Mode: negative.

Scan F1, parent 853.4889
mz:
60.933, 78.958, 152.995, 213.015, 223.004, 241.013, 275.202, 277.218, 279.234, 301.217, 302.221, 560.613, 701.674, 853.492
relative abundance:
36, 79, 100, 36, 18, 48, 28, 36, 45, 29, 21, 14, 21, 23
Ion formula probably C45H74O13P-. The spectrum may be mixed. Eluted at 7.5 min.

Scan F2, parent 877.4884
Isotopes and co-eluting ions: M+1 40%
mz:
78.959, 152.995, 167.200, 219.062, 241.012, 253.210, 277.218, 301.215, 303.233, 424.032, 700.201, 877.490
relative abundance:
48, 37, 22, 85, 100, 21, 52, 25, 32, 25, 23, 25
C47H74O13P-; most likely C47H75O13P as [M-H]-. No structure assigned. Likely class: Glycerophospholipids. Estimated probability 0.80. Eluted at 7.0 min.

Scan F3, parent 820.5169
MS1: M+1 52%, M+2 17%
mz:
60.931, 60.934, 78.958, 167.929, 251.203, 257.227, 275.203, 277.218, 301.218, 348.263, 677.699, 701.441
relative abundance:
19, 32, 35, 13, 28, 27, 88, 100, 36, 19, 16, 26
C45H75NO10P-; most likely C44H74NO8P as [M+HCOO]-. No structure assigned. A better scan would help confirm this. Estimated probability 0.77. Eluted at 7.7 min.

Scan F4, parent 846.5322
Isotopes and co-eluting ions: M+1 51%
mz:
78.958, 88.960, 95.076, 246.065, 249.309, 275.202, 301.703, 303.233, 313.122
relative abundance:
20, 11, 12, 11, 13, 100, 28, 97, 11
A weak lead: PC 38:8, C46H76NO8P, [M+HCOO]-. Estimated probability 0.59. Eluted at 7.6 min.

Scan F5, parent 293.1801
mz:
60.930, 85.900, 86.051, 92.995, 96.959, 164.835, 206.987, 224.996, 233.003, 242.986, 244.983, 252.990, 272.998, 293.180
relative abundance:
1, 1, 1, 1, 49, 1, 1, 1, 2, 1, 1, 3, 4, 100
C14H29O4S-; most likely C14H30O4S as [M-H]-. No structure assigned. Eluted at 5.7 min.

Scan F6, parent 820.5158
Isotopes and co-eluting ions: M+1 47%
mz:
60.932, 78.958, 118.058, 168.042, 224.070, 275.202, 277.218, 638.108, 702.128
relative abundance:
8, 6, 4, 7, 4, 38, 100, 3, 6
C45H75NO10P-; most likely C44H74NO8P as [M+HCOO]-. No structure assigned. Likely class: Glycerophospholipids. Estimated probability 0.83. Eluted at 7.3 min.

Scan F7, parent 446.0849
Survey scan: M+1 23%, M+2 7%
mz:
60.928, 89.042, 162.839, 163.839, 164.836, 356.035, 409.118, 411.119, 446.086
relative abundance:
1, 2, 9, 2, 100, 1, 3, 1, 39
Reads as inorganic or metal-containing ion. Estimated probability 0.80. Eluted at 6.2 min.

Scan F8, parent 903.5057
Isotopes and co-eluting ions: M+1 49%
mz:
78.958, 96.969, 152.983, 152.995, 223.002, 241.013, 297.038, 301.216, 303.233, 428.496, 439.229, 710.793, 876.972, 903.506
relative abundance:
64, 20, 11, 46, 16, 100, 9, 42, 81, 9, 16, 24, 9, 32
[M-H]- of PI 40:9, C49H77O13P. Eluted at 7.4 min.

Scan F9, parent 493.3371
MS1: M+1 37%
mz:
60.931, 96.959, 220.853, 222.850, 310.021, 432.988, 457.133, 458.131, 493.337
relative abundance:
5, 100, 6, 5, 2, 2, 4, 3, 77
Ion formula probably C29H49O4S-. Eluted at 7.1 min.

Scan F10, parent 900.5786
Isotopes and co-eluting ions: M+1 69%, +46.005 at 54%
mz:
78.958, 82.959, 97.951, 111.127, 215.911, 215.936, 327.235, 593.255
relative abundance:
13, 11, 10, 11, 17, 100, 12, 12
Ion formula probably C51H83NO10P-. Much of the strong signal is not assigned to this ion. Eluted at 5.5 min.

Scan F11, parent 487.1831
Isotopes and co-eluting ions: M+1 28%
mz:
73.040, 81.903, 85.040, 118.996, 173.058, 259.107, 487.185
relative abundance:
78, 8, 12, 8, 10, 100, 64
Low-mass fragments fit 173.058 C6H9N2O4-. Candidate ion formulas, none certain: C22H25F2N8OS-, score 0.12. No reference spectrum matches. Eluted at 7.1 min.

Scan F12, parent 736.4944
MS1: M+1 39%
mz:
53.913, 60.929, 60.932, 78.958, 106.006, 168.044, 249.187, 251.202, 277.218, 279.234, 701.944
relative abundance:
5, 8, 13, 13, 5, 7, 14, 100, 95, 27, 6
Ion formula probably C41H71NO8P-. This ion alone may not settle the call. Estimated probability 0.53. Eluted at 7.8 min.

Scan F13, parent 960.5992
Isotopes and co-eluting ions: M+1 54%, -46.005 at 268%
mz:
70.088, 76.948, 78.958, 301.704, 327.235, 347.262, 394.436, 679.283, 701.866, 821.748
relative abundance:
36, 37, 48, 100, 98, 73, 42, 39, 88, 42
Ion formula probably C53H87NO12P-. Much of the strong signal is not assigned to this ion. Eluted at 5.7 min.

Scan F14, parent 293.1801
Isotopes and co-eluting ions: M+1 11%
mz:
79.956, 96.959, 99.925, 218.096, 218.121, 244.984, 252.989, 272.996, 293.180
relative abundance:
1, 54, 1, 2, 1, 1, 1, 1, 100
C14H29O4S-; most likely C14H30O4S as [M-H]-. No structure assigned. Eluted at 5.9 min.

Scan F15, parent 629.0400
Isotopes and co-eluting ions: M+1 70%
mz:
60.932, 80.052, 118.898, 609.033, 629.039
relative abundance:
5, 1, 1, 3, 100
Reads as inorganic or metal-containing ion. A better scan would help confirm this. Estimated probability 0.78. Eluted at 7.1 min.

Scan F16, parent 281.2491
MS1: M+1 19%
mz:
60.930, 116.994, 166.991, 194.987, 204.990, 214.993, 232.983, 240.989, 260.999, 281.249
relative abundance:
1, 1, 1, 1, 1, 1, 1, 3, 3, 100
Ion formula probably C18H33O2-. A better scan would help confirm this. Eluted at 6.2 min.

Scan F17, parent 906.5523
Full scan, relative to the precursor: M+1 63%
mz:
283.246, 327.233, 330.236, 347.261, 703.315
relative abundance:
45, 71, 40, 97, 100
Ion formula probably C49H81NO12P-. Estimated probability 0.64. Eluted at 6.2 min.

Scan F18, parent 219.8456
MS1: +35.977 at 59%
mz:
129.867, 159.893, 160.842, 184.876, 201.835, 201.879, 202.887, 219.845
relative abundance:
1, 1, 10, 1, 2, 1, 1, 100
Reads as inorganic or metal-containing ion. Estimated probability 0.80. Eluted at 7.1 min.

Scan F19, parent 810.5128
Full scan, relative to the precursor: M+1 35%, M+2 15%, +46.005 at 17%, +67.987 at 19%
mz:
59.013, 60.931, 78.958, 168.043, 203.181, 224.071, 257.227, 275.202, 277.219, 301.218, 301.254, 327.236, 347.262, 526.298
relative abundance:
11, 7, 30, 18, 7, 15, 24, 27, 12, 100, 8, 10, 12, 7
Ion formula probably C47H73NO8P-. This ion alone may not settle the call. Estimated probability 0.69. Eluted at 7.5 min.

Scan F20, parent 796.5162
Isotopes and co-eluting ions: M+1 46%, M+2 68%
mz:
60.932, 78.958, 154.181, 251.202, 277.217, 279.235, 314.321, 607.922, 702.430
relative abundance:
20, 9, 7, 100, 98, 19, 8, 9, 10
Ion formula probably C43H75NO10P-. A better scan would help confirm this. Estimated probability 0.78. Eluted at 7.8 min.

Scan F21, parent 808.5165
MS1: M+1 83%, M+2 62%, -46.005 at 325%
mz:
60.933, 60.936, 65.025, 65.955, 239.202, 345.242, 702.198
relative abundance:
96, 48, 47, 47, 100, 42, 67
Ion formula probably C44H75NO10P-. This ion alone may not settle the call. Much of the strong signal is not assigned to this ion. Eluted at 7.9 min.

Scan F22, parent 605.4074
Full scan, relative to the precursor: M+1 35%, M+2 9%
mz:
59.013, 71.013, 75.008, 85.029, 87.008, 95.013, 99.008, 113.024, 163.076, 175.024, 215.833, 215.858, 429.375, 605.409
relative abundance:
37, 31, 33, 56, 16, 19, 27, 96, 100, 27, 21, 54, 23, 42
Mass differences fit C6H8O6 to 429.375. Composition C35H57O8-; not identified further. A better scan would help confirm this. Eluted at 7.5 min.

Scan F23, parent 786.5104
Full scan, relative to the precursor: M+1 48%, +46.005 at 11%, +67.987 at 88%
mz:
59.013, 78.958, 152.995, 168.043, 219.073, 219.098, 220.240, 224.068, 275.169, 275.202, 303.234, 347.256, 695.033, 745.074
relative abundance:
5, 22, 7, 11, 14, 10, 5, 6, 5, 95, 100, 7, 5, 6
C45H73NO8P-; most likely C45H74NO8P as [M-H]-. No structure assigned. Estimated probability 0.71. Eluted at 7.7 min.

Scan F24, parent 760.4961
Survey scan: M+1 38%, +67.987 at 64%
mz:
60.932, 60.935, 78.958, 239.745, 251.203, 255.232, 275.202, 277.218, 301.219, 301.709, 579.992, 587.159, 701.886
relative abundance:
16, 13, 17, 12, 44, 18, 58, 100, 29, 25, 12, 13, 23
C43H71NO8P-; most likely C43H72NO8P as [M-H]-. No structure assigned. Likely class: Glycerophospholipids. A better scan would help confirm this. Estimated probability 0.88. Eluted at 7.7 min.
Candidates for C43H72NO8P [M-H]-, with the chance of each: CCC=CCC=CCC=CCC=CCCCCC(=O)OC(COC(=O)CCCCCCCC=CCC=CCC=CCC)COP(=O)(O)OCCN(C)C: 0.28 | none of these: 0.72

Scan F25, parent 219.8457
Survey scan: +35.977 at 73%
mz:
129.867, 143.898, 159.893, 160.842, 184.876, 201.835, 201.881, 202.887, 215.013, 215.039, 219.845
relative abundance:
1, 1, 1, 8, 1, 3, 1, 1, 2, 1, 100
Reads as inorganic or metal-containing ion. Estimated probability 0.80. Eluted at 6.9 min.

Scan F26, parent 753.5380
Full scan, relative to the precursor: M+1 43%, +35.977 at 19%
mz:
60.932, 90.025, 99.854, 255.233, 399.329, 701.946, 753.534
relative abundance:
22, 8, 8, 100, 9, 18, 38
Candidate ion formulas, none certain: C51H74ClO2-, score 0.08. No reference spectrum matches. Eluted at 7.0 min.

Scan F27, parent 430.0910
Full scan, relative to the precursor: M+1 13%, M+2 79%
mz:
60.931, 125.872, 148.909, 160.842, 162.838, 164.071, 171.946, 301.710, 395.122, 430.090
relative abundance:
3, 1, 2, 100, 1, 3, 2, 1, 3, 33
Reads as inorganic or metal-containing ion. Estimated probability 0.80. Eluted at 6.6 min.

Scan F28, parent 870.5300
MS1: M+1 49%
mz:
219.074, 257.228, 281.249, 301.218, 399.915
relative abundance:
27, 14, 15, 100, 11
Likely the lipid PC 40:10 (C48H76NO8P, [M+HCOO]-). Estimated probability 0.80. Eluted at 7.5 min.

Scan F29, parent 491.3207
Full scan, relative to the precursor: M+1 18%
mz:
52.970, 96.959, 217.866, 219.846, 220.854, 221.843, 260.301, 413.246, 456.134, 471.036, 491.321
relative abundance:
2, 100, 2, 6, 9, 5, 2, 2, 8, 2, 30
Ion formula probably C29H47O4S-. This ion alone may not settle the call. Eluted at 6.5 min.

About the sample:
Organism or sample type: Danio rerio
MS platform: Thermo Q Exactive HF-X Orbitrap
Sample: genotype: wild type; material: muscle; time: 4 weeks; method: reversed phase C18, positive/negative switching, lipidomics; chromatography: Reversed phase; ACQUITY UPLC BEH C18 (100 x 2.1mm,1.7um)
Title: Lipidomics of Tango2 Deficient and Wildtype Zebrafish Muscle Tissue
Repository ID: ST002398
